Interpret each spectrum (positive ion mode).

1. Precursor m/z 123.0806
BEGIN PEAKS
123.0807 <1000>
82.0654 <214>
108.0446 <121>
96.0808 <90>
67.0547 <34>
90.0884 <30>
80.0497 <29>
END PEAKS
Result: Ion formula probably C8H11O+. This scan alone may not settle the call. RT 1.2 min.

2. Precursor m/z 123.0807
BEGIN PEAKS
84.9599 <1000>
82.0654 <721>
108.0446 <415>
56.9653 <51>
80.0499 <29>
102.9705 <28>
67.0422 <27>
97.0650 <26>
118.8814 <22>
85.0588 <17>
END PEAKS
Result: Ion formula probably C8H11O+. This scan alone may not settle the call. Much of the strong signal is not assigned to this ion. RT 1.1 min.

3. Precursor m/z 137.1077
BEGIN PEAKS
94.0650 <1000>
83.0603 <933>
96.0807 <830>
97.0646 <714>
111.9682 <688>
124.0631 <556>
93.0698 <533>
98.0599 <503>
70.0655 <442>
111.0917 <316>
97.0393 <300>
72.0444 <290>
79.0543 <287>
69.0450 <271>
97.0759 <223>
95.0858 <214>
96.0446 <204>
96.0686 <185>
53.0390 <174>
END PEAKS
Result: Ion formula probably C8H13N2+. RT 1.2 min.
Peak assignments: 53.0390 = C4H5+ loss of C4H8N2; 69.0450 = C3H5N2+ loss of C5H8; 70.0655 = C4H8N+ loss of C4H5N; 79.0543 = C6H7+ loss of C2H6N2; 83.0603 = C4H7N2+ loss of C4H6; 93.0698 = C7H9+ loss of CH4N2; 94.0650 = C6H8N+ loss of C2H5N; 95.0858 = C7H11+ loss of CH2N2; 96.0807 = C6H10N+ loss of C2H3N; 97.0759 = C5H9N2+ loss of C3H4; 111.0917 = C6H11N2+ loss of C2H2

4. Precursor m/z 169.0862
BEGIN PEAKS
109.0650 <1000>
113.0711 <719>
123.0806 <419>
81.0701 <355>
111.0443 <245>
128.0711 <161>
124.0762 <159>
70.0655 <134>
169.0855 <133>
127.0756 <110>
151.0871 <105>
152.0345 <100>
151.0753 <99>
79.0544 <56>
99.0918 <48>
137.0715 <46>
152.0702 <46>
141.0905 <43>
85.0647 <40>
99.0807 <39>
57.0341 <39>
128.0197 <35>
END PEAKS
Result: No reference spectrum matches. No confident formula. Mass differences fit C2H2O to 127.0756, C2H4O2 to 109.0650. Low-mass fragments fit 128.0711 C6H10NO2+, 127.0756 C7H11O2+, 124.0762 C7H10NO+, 113.0711 C5H9N2O+, 111.0443 C6H7O2+, 109.0650 C7H9O+, 81.0701 C6H9+, 79.0544 C6H7+. RT 1.1 min.

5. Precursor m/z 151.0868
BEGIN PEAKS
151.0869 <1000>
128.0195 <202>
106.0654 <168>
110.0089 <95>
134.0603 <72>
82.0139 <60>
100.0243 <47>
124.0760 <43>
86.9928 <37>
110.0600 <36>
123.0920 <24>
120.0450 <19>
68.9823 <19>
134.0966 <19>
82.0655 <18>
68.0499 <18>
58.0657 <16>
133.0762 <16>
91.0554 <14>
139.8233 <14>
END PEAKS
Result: Ion C8H11N2O+, likely [M+H]+ of C8H10N2O; structure open. RT 1.1 min.

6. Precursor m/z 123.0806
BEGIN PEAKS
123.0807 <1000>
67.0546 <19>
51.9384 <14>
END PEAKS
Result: Ion C8H11O+, likely [M+H]+ of C8H10O; structure open. This scan alone may not settle the call. RT 1.2 min.
Peak assignments: 67.0546 = C5H7+ loss of C3H4O

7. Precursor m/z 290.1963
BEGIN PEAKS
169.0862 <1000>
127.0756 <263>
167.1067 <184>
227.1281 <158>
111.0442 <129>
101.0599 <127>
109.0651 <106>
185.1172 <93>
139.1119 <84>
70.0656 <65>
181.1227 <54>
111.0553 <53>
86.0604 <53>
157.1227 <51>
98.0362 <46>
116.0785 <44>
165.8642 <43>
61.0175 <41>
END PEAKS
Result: Ion formula probably C14H28NO5+. Much of the strong signal is not assigned to this ion. RT 1.2 min.

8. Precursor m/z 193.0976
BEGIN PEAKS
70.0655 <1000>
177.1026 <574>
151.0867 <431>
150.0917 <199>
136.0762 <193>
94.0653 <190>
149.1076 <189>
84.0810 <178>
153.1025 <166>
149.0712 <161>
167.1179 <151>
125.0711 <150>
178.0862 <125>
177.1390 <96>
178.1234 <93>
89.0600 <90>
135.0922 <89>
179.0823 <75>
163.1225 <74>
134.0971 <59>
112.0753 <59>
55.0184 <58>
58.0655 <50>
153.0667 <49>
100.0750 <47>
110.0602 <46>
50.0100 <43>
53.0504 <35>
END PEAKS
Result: Ion formula probably C10H13N2O2+. This scan alone may not settle the call. RT 1.2 min.
Peak assignments: 55.0184 = C3H3O+; 58.0655 = C3H8N+; 70.0655 = C4H8N+; 84.0810 = C5H10N+; 94.0653 = C6H8N+ loss of C4H5NO2; 100.0750 = C5H10NO+ loss of C5H3NO; 110.0602 = C6H8NO+ loss of C4H5NO; 112.0753 = C6H10NO+ loss of C4H3NO; 125.0711 = C6H9N2O+ loss of C4H4O; 134.0971 = C9H12N+ loss of CHNO2; 135.0922 = C8H11N2+ loss of C2H2O2; 136.0762 = C8H10NO+ loss of C2H3NO; 149.0712 = C8H9N2O+ loss of C2H4O; 149.1076 = C9H13N2+ loss of CO2; 150.0917 = C9H12NO+ loss of HNCO; 151.0867 = C8H11N2O+ loss of C2H2O; 153.0667 = C7H9N2O2+ loss of C3H4; 179.0823 = C9H11N2O2+ loss of CH2

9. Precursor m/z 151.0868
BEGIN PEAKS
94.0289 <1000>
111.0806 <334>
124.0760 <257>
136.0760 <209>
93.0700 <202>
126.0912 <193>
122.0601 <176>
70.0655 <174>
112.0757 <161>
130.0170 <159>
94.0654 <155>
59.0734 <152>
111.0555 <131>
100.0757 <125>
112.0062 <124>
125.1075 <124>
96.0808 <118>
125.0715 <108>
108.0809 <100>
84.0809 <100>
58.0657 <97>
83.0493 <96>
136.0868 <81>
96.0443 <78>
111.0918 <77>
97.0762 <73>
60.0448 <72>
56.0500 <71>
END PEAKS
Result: Ion C8H11N2O+, likely [M+H]+ of C8H10N2O; structure open. RT 1.1 min.
Peak assignments: 56.0500 = C3H6N+ loss of C5H5NO; 58.0657 = C3H8N+ loss of C5H3NO; 60.0448 = C2H6NO+ loss of C6H5N; 70.0655 = C4H8N+ loss of C4H3NO; 83.0493 = C5H7O+ loss of C3H4N2; 84.0809 = C5H10N+ loss of C3HNO; 93.0700 = C7H9+ loss of CH2N2O; 94.0289 = C5H4NO+ loss of C3H7N; 94.0654 = C6H8N+ loss of C2H3NO; 96.0443 = C5H6NO+ loss of C3H5N; 96.0808 = C6H10N+ loss of C2HNO; 97.0762 = C5H9N2+ loss of C3H2O; 108.0809 = C7H10N+ loss of HNCO; 111.0555 = C5H7N2O+ loss of C3H4; 111.0806 = C7H11O+ loss of CN2; 112.0757 = C6H10NO+ loss of C2HN; 122.0601 = C7H8NO+ loss of CH3N; 124.0760 = C7H10NO+ loss of HCN; 125.0715 = C6H9N2O+ loss of C2H2

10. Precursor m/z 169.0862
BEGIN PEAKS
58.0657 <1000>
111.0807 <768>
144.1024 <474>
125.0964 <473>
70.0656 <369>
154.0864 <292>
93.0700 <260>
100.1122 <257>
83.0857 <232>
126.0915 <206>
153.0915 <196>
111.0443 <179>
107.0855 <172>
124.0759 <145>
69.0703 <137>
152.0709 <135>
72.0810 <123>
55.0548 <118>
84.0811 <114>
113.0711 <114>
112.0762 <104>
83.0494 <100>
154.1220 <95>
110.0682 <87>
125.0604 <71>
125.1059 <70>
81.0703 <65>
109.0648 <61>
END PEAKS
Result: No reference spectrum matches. No confident formula. Mass differences fit CO2 to 125.0964, C3H2O3 to 83.0857. Low-mass fragments fit 153.0915 C9H13O2+, 125.0964 C8H13O+, 125.0604 C7H9O2+, 124.0759 C7H10NO+, 113.0711 C5H9N2O+, 112.0762 C6H10NO+, 111.0807 C7H11O+, 111.0443 C6H7O2+, 109.0648 C7H9O+, 107.0855 C8H11+, 93.0700 C7H9+, 83.0857 C6H11+, 83.0494 C5H7O+, 81.0703 C6H9+, 69.0703 C5H9+, 58.0657 C3H8N+, 55.0548 C4H7+. RT 1.1 min.

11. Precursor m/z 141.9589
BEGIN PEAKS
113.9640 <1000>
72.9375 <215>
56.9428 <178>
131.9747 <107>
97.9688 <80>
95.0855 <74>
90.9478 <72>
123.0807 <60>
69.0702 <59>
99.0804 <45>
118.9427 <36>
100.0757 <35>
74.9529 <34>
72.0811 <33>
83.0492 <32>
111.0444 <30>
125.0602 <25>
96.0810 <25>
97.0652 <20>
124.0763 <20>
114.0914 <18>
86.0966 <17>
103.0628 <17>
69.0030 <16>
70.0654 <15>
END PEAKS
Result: Probably not a sample metabolite as such: iron adduct ion, FeC3H4NO2+. RT 1.1 min.

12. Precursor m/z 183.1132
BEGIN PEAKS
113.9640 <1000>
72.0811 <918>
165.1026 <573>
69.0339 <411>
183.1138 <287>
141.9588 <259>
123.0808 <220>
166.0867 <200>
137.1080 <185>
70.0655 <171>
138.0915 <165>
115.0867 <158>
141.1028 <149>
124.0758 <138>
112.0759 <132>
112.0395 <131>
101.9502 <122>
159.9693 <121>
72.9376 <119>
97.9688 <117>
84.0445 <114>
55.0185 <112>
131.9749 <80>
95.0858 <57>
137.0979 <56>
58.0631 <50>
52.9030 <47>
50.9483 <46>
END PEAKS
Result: The ion is C9H15N2O2+. RT 1.1 min.
Peak assignments: 55.0185 = C3H3O+; 69.0339 = C4H5O+; 70.0655 = C4H8N+; 72.0811 = C4H10N+; 84.0445 = C4H6NO+ loss of C5H9NO; 95.0858 = C7H11+ loss of C2H4N2O2; 112.0395 = C5H6NO2+ loss of C4H9N; 112.0759 = C6H10NO+ loss of C3H5NO; 115.0867 = C5H11N2O+ loss of C4H4O; 124.0758 = C7H10NO+ loss of C2H5NO; 137.1080 = C8H13N2+ loss of CH2O2; 138.0915 = C8H12NO+ loss of CH3NO; 141.1028 = C7H13N2O+ loss of C2H2O; 165.1026 = C9H13N2O+ loss of H2O; 166.0867 = C9H12NO2+ loss of NH3; 183.1138 = C9H15N2O2+ (precursor)

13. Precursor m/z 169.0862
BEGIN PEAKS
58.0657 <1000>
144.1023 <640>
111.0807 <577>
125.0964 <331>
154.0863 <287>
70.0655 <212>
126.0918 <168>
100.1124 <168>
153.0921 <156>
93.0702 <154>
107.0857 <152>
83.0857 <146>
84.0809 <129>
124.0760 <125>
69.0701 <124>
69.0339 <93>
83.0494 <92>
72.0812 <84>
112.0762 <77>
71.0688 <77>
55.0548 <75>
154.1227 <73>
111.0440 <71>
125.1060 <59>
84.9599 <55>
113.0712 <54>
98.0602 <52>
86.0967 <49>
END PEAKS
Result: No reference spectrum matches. No confident formula. Mass differences fit CO2 to 125.0964, C3H2O3 to 83.0857. Low-mass fragments fit 125.0964 C8H13O+, 124.0760 C7H10NO+, 113.0712 C5H9N2O+, 112.0762 C6H10NO+, 111.0807 C7H11O+, 107.0857 C8H11+, 98.0602 C5H8NO+, 93.0702 C7H9+, 83.0857 C6H11+, 83.0494 C5H7O+, 69.0701 C5H9+, 69.0339 C4H5O+, 58.0657 C3H8N+, 55.0548 C4H7+. RT 1.1 min.

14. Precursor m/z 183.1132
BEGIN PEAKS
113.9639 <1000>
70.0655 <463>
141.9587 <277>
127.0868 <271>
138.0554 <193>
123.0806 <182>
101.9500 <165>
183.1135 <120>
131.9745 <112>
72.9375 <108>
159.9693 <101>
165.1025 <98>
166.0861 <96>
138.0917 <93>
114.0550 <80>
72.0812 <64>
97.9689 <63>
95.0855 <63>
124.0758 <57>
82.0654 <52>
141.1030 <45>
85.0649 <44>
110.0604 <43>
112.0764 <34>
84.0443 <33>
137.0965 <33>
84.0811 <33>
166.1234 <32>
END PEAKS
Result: The ion is C9H15N2O2+. This scan alone may not settle the call. Much of the strong signal is not assigned to this ion. RT 1.2 min.

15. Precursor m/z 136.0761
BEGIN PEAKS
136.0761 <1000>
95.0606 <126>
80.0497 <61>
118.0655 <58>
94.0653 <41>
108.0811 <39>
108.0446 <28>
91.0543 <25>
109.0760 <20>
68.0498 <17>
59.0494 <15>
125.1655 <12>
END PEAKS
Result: The ion is C8H10NO+. RT 1.2 min.
Peak assignments: 59.0494 = C3H7O+ loss of C5H3N; 68.0498 = C4H6N+ loss of C4H4O; 80.0497 = C5H6N+ loss of C3H4O; 91.0543 = C7H7+ loss of CH3NO; 94.0653 = C6H8N+ loss of C2H2O; 108.0446 = C6H6NO+ loss of C2H4; 108.0811 = C7H10N+ loss of CO; 118.0655 = C8H8N+ loss of H2O; 136.0761 = C8H10NO+ (precursor)

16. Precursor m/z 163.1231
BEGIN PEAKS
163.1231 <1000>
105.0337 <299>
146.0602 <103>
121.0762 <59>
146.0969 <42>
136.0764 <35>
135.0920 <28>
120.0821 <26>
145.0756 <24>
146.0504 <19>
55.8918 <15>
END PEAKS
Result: Ion formula probably C10H15N2+. RT 1.1 min.

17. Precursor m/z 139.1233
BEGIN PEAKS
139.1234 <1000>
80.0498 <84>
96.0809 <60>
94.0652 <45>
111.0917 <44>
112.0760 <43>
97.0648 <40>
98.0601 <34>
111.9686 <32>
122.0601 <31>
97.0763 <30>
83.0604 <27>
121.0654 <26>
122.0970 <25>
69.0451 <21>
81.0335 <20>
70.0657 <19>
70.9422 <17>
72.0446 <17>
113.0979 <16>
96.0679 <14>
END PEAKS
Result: Ion formula probably C8H15N2+. RT 1.1 min.
Peak assignments: 69.0451 = C3H5N2+ loss of C5H10; 70.0657 = C4H8N+ loss of C4H7N; 80.0498 = C5H6N+ loss of C3H9N; 83.0604 = C4H7N2+ loss of C4H8; 94.0652 = C6H8N+ loss of C2H7N; 96.0809 = C6H10N+ loss of C2H5N; 97.0763 = C5H9N2+ loss of C3H6; 111.0917 = C6H11N2+ loss of C2H4; 122.0970 = C8H12N+ loss of NH3; 139.1234 = C8H15N2+ (precursor)

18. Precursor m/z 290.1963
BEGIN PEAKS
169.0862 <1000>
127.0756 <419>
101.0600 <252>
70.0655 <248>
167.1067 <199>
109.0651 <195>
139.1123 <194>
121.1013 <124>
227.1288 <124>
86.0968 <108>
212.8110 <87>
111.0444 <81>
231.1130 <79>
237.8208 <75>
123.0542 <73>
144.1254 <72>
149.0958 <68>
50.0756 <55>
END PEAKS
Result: Ion formula probably C14H28NO5+. RT 1.1 min.
Peak assignments: 101.0600 = C5H9O2+; 109.0651 = C7H9O+; 111.0444 = C6H7O2+; 121.1013 = C9H13+; 127.0756 = C7H11O2+; 139.1123 = C9H15O+; 149.0958 = C10H13O+; 227.1288 = C12H19O4+ loss of C2H9NO

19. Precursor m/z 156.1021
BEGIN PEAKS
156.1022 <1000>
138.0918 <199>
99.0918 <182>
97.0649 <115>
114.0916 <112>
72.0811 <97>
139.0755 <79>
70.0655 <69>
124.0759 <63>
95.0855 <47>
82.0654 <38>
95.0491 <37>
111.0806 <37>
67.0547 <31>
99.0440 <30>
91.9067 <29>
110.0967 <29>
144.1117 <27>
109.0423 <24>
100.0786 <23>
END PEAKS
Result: Ion C8H14NO2+, likely [M+H]+ of C8H13NO2; structure open. RT 1.1 min.
Peak assignments: 67.0547 = C5H7+ loss of C3H7NO2; 70.0655 = C4H8N+ loss of C4H6O2; 72.0811 = C4H10N+ loss of C4H4O2; 82.0654 = C5H8N+ loss of C3H6O2; 95.0491 = C6H7O+ loss of C2H7NO; 95.0855 = C7H11+ loss of CH3NO2; 97.0649 = C6H9O+ loss of C2H5NO; 99.0440 = C5H7O2+ loss of C3H7N; 110.0967 = C7H12N+ loss of CH2O2; 111.0806 = C7H11O+ loss of CH3NO; 114.0916 = C6H12NO+ loss of C2H2O; 124.0759 = C7H10NO+ loss of CH4O; 138.0918 = C8H12NO+ loss of H2O; 139.0755 = C8H11O2+ loss of NH3; 156.1022 = C8H14NO2+ (precursor)

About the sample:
Species: Homo sapiens
Mass spectrometer: Q Exactive
This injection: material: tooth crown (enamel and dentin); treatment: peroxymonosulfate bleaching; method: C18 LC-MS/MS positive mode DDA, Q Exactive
Data set: phase 3 300 human teeth samples
Accession: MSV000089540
